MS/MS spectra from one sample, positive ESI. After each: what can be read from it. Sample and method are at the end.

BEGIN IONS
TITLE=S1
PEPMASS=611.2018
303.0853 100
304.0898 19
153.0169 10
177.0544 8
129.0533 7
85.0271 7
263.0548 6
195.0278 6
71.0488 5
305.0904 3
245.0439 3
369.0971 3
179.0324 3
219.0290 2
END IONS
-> Tentatively Hesperidin, COc1ccc(C2CC(=O)c3c(O)cc(OC4OC(COC5OC(C)C(O)C(O)C5O)C(O)C(O)C4O)cc3O2)cc1O or a related isomer (C28H34O15, [M+H]+). Likely class: Flavonoids. Observed at 3.6 min.
Structure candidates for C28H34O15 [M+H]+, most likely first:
Hesperidin, COc1ccc(C2CC(=O)c3c(O)cc(OC4OC(COC5OC(C)C(O)C(O)C5O)C(O)C(O)C4O)cc3O2)cc1O, p=52%
Neohesperidin, COc1ccc(C2CC(=O)c3c(O)cc(OC4OC(CO)C(O)C(O)C4OC4OC(C)C(O)C(O)C4O)cc3O2)cc1O, p=15%
other, p=33%
Peak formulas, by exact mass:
71.0488 C4H7O+
85.0271 C4H5O2+
129.0533 C6H9O3+
153.0169 C7H5O4+
177.0544 C10H9O3+
195.0278 C9H7O5+
263.0548 C13H11O6+
303.0853 C16H15O6+

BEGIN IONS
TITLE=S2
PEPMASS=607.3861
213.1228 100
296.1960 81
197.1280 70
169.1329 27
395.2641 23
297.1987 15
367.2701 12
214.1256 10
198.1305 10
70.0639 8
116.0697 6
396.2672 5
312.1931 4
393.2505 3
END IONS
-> Tentatively CC(C)C(NC(=O)C1CCCN1)C(=O)NC(C(=O)NC(C(=O)N1CCCC1C(=O)N1CCCC1C(=O)O)C(C)C)C(C)C or a related isomer (C30H50N6O7, [M+H]+). Likely class: Polypeptides. Observed at 3.1 min.
Structure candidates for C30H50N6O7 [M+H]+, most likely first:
CC(C)C(NC(=O)C1CCCN1)C(=O)NC(C(=O)NC(C(=O)N1CCCC1C(=O)N1CCCC1C(=O)O)C(C)C)C(C)C, p=65%
CC(C)C(N)C(=O)N1CCCC1C(=O)NC(C(=O)NC(C(=O)N1CCCC1C(=O)N1CCCC1C(=O)O)C(C)C)C(C)C (in silico), p=4%
other, p=31%
Peak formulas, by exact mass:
70.0639 C4H8N+
116.0697 C5H10NO2+
169.1329 C9H17N2O+
197.1280 C10H17N2O2+
213.1228 C10H17N2O3+
296.1960 C15H26N3O3+

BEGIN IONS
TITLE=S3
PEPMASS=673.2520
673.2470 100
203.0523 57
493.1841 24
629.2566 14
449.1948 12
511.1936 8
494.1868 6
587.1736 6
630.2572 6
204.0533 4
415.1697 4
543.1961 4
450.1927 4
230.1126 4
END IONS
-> Tentatively CC1(C)OC2CC(=O)OCC23C1CC(=O)C1(C)C3CCC(C)(C(OC2OC(CO)C(O)C(O)C2O)c2ccoc2)C12OC2C(=O)O or a related isomer (C32H42O14, [M+Na]+). Observed at 3.3 min.
Structure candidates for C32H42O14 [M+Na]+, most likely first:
CC1(C)OC2CC(=O)OCC23C1CC(=O)C1(C)C3CCC(C)(C(OC2OC(CO)C(O)C(O)C2O)c2ccoc2)C12OC2C(=O)O, p=55%
Ichangin 4-glucoside, CC(C)(O)C1CC(=O)C2(C)C(CCC3(C)C(c4ccoc4)OC(=O)C4OC432)C12COC(=O)CC2OC1OC(CO)C(O)C(O)C1O, p=5%
other, p=40%
Peak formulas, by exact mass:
493.1841 C19H34NaO13+
629.2566 C31H42NaO12+
673.2470 C32H42NaO14+ (precursor)

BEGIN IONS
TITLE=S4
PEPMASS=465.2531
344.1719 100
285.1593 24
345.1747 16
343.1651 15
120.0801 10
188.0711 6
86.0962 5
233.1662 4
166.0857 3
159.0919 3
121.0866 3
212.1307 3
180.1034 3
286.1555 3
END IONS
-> Low-mass fragments fit 120.0801 C8H10N+, 86.0962 C5H12N+. No confident formula. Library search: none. Observed at 3.9 min.

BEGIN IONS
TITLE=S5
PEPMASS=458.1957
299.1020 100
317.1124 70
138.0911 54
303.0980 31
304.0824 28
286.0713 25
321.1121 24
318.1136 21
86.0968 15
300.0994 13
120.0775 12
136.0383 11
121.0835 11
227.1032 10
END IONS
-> Ion formula probably C23H28N3O7+. Observed at 3.1 min.
Peak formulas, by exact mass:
86.0968 C5H12N+
136.0383 C7H6NO2+
138.0911 C8H12NO+
227.1032 C13H13N3O+•
299.1020 C16H15N2O4+
300.0994 C20H14NO2+
303.0980 C20H15O3+
317.1124 C16H17N2O5+
321.1121 C20H17O4+

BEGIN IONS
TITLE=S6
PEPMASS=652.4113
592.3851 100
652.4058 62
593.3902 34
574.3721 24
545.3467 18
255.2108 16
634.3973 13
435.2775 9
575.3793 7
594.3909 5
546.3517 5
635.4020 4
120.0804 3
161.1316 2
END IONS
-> Ion C35H58NO10+, likely [M+H]+ of C35H57NO10; structure open. Observed at 3.7 min.

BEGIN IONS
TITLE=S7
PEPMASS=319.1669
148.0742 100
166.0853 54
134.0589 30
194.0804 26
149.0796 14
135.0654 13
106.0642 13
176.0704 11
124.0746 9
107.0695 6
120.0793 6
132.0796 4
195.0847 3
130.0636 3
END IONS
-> Ion C17H23N2O4+, likely [M+H]+ of C17H22N2O4; structure open. Observed at 3.9 min.
Peak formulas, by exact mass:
106.0642 C7H8N+
120.0793 C8H10N+
124.0746 C7H10NO+
134.0589 C8H8NO+
148.0742 C9H10NO+
166.0853 C9H12NO2+
176.0704 C10H10NO2+
194.0804 C10H12NO3+

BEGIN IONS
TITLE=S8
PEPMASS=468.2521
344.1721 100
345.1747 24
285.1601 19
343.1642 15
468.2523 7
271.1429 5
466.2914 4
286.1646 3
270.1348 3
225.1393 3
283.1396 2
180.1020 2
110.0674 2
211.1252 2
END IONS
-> Ion formula probably C26H34N3O5+. This scan alone may not settle the call. Observed at 3.8 min.
Peak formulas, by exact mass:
271.1429 C16H19N2O2+
285.1601 C22H21+
343.1642 C19H23N2O4+
344.1721 C19H24N2O4+•

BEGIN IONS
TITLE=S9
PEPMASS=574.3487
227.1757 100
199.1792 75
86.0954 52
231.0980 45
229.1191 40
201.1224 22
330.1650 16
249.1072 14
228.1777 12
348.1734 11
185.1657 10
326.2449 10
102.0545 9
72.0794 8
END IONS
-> Ion C26H48N5O9+, likely [M+H]+ of C26H47N5O9; structure open. Likely class: Polypeptides. Observed at 2.9 min.
Peak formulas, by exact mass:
72.0794 C4H10N+
86.0954 C5H12N+
102.0545 C4H8NO2+
199.1792 C11H23N2O+
201.1224 C9H17N2O3+
231.0980 C12H13N3O2+•
249.1072 C9H17N2O6+
330.1650 C14H24N3O6+
348.1734 C14H26N3O7+

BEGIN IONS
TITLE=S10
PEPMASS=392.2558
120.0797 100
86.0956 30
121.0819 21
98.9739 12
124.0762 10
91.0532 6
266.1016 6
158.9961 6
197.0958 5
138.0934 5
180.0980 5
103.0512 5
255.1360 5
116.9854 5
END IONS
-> Composition C21H34N3O4+; not identified further. This scan alone may not settle the call. Observed at 3.8 min.
Structure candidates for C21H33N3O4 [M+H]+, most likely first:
Leu-Phe-Leu, CC(C)CC(N)C(=O)NC(Cc1ccccc1)C(=O)NC(CC(C)C)C(=O)O, p=16%
Ile-Phe-Ile, CCC(C)C(N)C(=O)NC(Cc1ccccc1)C(=O)NC(C(=O)O)C(C)CC, p=6%
Phe-Ile-Leu, CCC(C)C(NC(=O)C(N)Cc1ccccc1)C(=O)NC(CC(C)C)C(=O)O, p=6%
Leu-Leu-Phe, CC(C)CC(N)C(=O)NC(CC(C)C)C(=O)NC(Cc1ccccc1)C(=O)O, p=6%
Ile-Phe-Leu, CCC(C)C(N)C(=O)NC(Cc1ccccc1)C(=O)NC(CC(C)C)C(=O)O, p=5%
other, p=61%
Peak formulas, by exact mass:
86.0956 C5H12N+
91.0532 C7H7+
120.0797 C8H10N+
197.0958 C14H13O+

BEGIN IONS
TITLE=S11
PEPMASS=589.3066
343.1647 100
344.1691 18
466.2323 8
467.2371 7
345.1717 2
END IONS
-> Tentatively C=CC1=C(C)C(CC2=NC(=Cc3[nH]c(CC4NC(=O)C(C)=C4CC)c(C)c3CCC(=O)O)C(CCC(=O)O)=C2C)NC1=O (C33H40N4O6, [M+H]+). Observed at 4.1 min.
Structure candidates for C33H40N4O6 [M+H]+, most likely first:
C=CC1=C(C)C(CC2=NC(=Cc3[nH]c(CC4NC(=O)C(C)=C4CC)c(C)c3CCC(=O)O)C(CCC(=O)O)=C2C)NC1=O, p=58%
other, p=42%
Peak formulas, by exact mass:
467.2371 C28H35O6+

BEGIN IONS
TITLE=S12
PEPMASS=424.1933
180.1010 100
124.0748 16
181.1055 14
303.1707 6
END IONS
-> Candidate ion formulas, none certain: C20H30N3O5S+, score 0.21. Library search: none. Observed at 3.5 min.

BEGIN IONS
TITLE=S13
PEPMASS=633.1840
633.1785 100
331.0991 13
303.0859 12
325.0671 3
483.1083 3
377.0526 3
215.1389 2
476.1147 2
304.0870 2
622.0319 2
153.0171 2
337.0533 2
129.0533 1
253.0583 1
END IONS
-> Likely Hesperidin, COc1ccc(C2CC(=O)c3c(O)cc(OC4OC(COC5OC(C)C(O)C(O)C5O)C(O)C(O)C4O)cc3O2)cc1O or a close isomer (C28H34O15, [M+Na]+). Likely class: Flavonoids. Observed at 3.6 min.
Structure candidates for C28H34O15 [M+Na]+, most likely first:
Hesperidin, COc1ccc(C2CC(=O)c3c(O)cc(OC4OC(COC5OC(C)C(O)C(O)C5O)C(O)C(O)C4O)cc3O2)cc1O, p=30%
Neohesperidin, COc1ccc(C2CC(=O)c3c(O)cc(OC4OC(CO)C(O)C(O)C4OC4OC(C)C(O)C(O)C4O)cc3O2)cc1O, p=10%
COc1cc(C2CC(=O)c3c(O)cc(OC4OC(CO)C(O)C(O)C4OC4OC(C)C(O)C(O)C4O)cc3O2)ccc1O, p=4%
other, p=56%
Peak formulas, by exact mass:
129.0533 C6H9O3+
153.0171 C7H5O4+
215.1389 C13H20NaO+
303.0859 C16H15O6+
337.0533 C15H13O9+
476.1147 C19H24O14+•
633.1785 C28H34NaO15+ (precursor)

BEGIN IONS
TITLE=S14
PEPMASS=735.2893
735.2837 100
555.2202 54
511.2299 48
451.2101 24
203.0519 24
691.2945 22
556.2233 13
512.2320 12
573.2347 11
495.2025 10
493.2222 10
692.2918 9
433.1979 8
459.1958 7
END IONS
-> Tentatively Nomilinic acid glycoside, CC(=O)OC(CC(=O)O)C1(C)C(C(C)(C)O)CC(=O)C2(C)C1CCC(C)(C(OC1OC(CO)C(O)C(O)C1O)c1ccoc1)C21OC1C(=O)O or a related isomer (C34H48O16, [M+Na]+). Observed at 3.8 min.
Structure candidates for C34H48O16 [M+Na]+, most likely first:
Nomilinic acid glycoside, CC(=O)OC(CC(=O)O)C1(C)C(C(C)(C)O)CC(=O)C2(C)C1CCC(C)(C(OC1OC(CO)C(O)C(O)C1O)c1ccoc1)C21OC1C(=O)O, p=15%
other, p=85%
Peak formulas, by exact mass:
203.0519 C6H12NaO6+
433.1979 C25H30NaO5+
735.2837 C34H48NaO16+ (precursor)

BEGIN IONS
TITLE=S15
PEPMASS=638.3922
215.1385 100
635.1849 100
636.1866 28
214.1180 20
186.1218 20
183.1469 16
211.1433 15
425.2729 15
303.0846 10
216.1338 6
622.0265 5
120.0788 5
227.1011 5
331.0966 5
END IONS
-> Ion C30H52N7O8+, likely [M+H]+ of C30H51N7O8; structure open. Likely class: Polypeptides. This scan alone may not settle the call. Observed at 3.6 min.
Peak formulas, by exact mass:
120.0788 C8H10N+
183.1469 C10H19N2O+
186.1218 C8H16N3O2+
211.1433 C11H19N2O2+
214.1180 C9H16N3O3+
215.1385 C10H19N2O3+
216.1338 C9H18N3O3+
425.2729 C21H37N4O5+

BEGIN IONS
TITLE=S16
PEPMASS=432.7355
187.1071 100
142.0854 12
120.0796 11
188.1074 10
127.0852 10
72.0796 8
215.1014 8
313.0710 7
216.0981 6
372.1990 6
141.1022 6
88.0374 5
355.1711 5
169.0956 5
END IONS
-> Low-mass fragments fit 141.1022 C7H13N2O+, 120.0796 C8H10N+, 72.0796 C4H10N+. No confident formula. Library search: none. Observed at 3.3 min.

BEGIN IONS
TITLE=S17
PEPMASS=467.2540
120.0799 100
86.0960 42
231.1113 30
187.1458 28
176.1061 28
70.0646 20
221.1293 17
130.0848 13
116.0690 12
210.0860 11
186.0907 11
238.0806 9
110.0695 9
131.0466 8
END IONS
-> Ion formula probably C22H35N4O7+. Observed at 3.0 min.
Peak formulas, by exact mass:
70.0646 C4H8N+
86.0960 C5H12N+
110.0695 C5H8N3+
116.0690 C5H10NO2+
120.0799 C8H10N+
130.0848 C6H12NO2+
176.1061 C11H14NO+
186.0907 C12H12NO+
187.1458 C14H19+
210.0860 C9H12N3O3+
231.1113 C13H15N2O2+
238.0806 C10H12N3O4+

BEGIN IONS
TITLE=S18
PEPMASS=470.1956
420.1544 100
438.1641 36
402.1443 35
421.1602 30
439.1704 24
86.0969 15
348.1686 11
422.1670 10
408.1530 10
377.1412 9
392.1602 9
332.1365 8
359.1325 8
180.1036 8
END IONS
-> Likely metal adduct ion. Observed at 3.6 min.

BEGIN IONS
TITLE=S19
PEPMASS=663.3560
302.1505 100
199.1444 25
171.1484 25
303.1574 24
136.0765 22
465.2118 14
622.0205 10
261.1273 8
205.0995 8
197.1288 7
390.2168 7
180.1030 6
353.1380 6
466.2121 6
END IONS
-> Likely Tynorphin, CC(C)C(N)C(=O)NC(C(=O)NC(Cc1ccc(O)cc1)C(=O)N1CCCC1C(=O)NC(Cc1c[nH]c2ccccc12)C(=O)O)C(C)C or a close isomer (C35H46N6O7, [M+H]+). Likely class: Polypeptides. Observed at 3.7 min.
Structure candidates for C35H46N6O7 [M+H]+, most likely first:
Tynorphin, CC(C)C(N)C(=O)NC(C(=O)NC(Cc1ccc(O)cc1)C(=O)N1CCCC1C(=O)NC(Cc1c[nH]c2ccccc12)C(=O)O)C(C)C, p=73%
other, p=27%
Peak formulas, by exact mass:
171.1484 C9H19N2O+
205.0995 C16H13+
465.2118 C25H29N4O5+

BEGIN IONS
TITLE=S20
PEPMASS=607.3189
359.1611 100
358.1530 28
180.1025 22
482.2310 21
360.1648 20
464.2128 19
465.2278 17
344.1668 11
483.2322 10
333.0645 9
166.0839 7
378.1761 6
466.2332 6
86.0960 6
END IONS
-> Ion C33H43N4O7+, likely [M+H]+ of C33H42N4O7; structure open. Likely class: Tetrapyrroles and derivatives. Observed at 3.9 min.
Peak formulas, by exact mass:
86.0960 C5H12N+
344.1668 C16H26NO7+
358.1530 C22H20N3O2+
359.1611 C24H23O3+
464.2128 C26H30N3O5+
482.2310 C31H32NO4+

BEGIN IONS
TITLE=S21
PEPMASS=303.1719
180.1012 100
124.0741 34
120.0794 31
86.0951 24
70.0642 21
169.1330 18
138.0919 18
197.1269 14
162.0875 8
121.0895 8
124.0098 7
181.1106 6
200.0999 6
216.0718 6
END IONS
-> Ion formula probably C17H23N2O3+. Observed at 3.1 min.
Peak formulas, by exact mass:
70.0642 C4H8N+
86.0951 C5H12N+
120.0794 C8H10N+
124.0741 C7H10NO+
169.1330 C9H17N2O+
180.1012 C10H14NO2+
197.1269 C10H17N2O2+

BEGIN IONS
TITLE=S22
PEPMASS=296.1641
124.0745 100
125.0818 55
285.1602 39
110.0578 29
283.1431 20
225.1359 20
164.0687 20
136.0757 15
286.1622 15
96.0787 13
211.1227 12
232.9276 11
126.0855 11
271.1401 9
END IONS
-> Low-mass fragments fit 136.0757 C8H10NO+. Commonly read as 136.0757 (tyrosine immonium), though other structures fit. No confident formula. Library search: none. Observed at 4.1 min.

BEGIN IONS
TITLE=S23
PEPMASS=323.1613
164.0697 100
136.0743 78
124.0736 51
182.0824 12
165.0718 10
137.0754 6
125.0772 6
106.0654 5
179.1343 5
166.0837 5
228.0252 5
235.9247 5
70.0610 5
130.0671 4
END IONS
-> Composition C16H23N2O5+; not identified further. This scan alone may not settle the call. Observed at 3.2 min.
Peak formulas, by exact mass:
106.0654 C7H8N+
136.0743 C8H10NO+
164.0697 C9H10NO2+

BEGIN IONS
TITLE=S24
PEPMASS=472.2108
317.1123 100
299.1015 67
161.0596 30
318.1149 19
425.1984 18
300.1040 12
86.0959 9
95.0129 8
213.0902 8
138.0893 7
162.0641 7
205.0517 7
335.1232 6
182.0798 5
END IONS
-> Composition C26H31O8+; not identified further. The selected precursor is its M+1 isotope peak. Observed at 3.3 min.

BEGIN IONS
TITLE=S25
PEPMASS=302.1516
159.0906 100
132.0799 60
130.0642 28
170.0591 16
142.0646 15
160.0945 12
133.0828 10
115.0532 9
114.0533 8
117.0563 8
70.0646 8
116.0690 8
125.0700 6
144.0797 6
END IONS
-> Likely trp-pro, NC(Cc1c[nH]c2ccccc12)C(=O)N1CCCC1C(=O)O or a close isomer (C16H19N3O3, [M+H]+). Likely class: Carboxylic acids and derivatives. Observed at 2.8 min.
Structure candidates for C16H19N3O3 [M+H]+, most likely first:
trp-pro, NC(Cc1c[nH]c2ccccc12)C(=O)N1CCCC1C(=O)O, p=84%
other, p=16%
Peak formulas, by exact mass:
70.0646 C4H8N+
114.0533 C5H8NO2+
115.0532 C9H7+
116.0690 C5H10NO2+
125.0700 C6H9N2O+
130.0642 C9H8N+
132.0799 C9H10N+
142.0646 C10H8N+
144.0797 C10H10N+
159.0906 C10H11N2+
170.0591 C11H8NO+

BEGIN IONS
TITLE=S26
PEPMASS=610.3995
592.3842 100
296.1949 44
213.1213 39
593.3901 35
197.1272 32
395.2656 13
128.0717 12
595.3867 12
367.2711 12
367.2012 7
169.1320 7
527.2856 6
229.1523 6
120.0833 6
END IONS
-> Ion formula probably C33H56NO9+. This scan alone may not settle the call. Observed at 3.4 min.
Peak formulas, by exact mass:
296.1949 C17H28O4+•
367.2711 C21H37NO4+•
395.2656 C22H37NO5+•
592.3842 C33H54NO8+

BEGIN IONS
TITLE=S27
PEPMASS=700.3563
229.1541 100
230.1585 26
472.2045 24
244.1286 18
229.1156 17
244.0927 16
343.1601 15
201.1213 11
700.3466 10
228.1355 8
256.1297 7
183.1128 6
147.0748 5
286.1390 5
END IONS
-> Ion formula probably C30H50N7O12+. Observed at 3.2 min.
Peak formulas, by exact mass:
147.0748 C5H11N2O3+
183.1128 C9H15N2O2+
201.1213 C9H17N2O3+
229.1156 C10H17N2O4+
229.1541 C11H21N2O3+
343.1601 C14H23N4O6+
700.3466 C30H50N7O12+ (precursor)

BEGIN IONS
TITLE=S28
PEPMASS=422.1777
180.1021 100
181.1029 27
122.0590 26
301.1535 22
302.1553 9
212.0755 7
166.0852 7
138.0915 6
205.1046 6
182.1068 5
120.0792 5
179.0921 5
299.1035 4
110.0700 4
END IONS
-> Ion formula probably C20H28N3O5S+. Observed at 3.5 min.

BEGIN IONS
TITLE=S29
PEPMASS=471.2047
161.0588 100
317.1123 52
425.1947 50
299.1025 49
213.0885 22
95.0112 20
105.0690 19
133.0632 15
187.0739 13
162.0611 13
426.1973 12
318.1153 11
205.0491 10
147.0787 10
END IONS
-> [M+H]+ of C26H30O8, probably Limonin, CC1(C)OC2CC(=O)OCC23C1CC(=O)C1(C)C3CCC2(C)C(c3ccoc3)OC(=O)C3OC321. Likely class: Steroids and steroid derivatives. Observed at 3.3 min.
Structure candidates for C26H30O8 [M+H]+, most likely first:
Limonin, CC1(C)OC2CC(=O)OCC23C1CC(=O)C1(C)C3CCC2(C)C(c3ccoc3)OC(=O)C3OC321, p=73%
CC1(O)CC2CC(=O)OCC23C1CC(=O)C1(C)C3CCC2(C)C(c3ccoc3)OC(=O)C3OC321, p=6%
CC1(C)OC2CCC(=O)OC23C1CC(=O)C1(C)C3CCC2(C)C(c3ccoc3)OC(=O)C3OC321, p=4%
CC1(C)OC2CC(=O)OCC23C1CC(=O)C1(C)C3CCC2(C)C(c3ccco3)OC(=O)C3OC321, p=4%
other, p=13%
Peak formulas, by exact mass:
95.0112 C5H3O2+
105.0690 C8H9+
133.0632 C9H9O+
147.0787 C10H11O+
161.0588 C10H9O2+
187.0739 C12H11O2+
205.0491 C11H9O4+
213.0885 C14H13O2+
425.1947 C25H29O6+

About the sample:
Organism or sample type: Homo sapiens
Mass spectrometer: maXis
Preparation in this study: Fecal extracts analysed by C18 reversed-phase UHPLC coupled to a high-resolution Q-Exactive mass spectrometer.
Clinical group: Crohn's disease
Material: feces
Study: IBD Severity Part 2 Human Samples
